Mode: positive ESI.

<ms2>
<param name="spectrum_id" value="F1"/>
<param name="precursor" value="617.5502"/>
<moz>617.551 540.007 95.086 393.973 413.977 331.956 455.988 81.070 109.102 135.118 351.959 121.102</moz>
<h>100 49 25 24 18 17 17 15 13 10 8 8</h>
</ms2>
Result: Small ions: 109.102 C8H13+, 95.086 C7H11+, 81.070 C6H9+. No formula scored well. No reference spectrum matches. tR 22.9 min.

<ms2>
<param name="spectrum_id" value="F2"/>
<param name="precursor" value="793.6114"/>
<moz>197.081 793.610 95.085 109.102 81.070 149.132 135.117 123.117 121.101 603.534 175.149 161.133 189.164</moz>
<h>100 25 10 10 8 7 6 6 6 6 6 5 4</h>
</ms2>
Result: Small ions: 161.133 C12H17+, 149.132 C11H17+, 135.117 C10H15+, 123.117 C9H15+, 121.101 C9H13+, 109.102 C8H13+, 95.085 C7H11+, 81.070 C6H9+. No formula scored well. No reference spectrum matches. tR 21.8 min.

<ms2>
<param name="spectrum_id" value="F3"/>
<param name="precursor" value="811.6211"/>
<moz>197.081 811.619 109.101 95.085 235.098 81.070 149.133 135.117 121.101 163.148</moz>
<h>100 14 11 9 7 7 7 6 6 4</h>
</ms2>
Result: Small ions: 149.133 C11H17+, 135.117 C10H15+, 121.101 C9H13+, 109.101 C8H13+, 95.085 C7H11+, 81.070 C6H9+. No formula scored well. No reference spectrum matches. tR 22.1 min.

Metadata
Organism: Halomonas
Instrument: impact II
Study design: Bacteria isolated from Scleractinia corals were cultured on agar or in broth and extracted, either wet or lyophilized. Extracts were tested for activity against pathogenic Vibrio, relevant to Stony Coral Tissue Loss Disease. Media, solvent and LC-MS blanks are included.
This injection: medium: agar; extract: Lyophilized; strain: Cn-5-12
Dataset: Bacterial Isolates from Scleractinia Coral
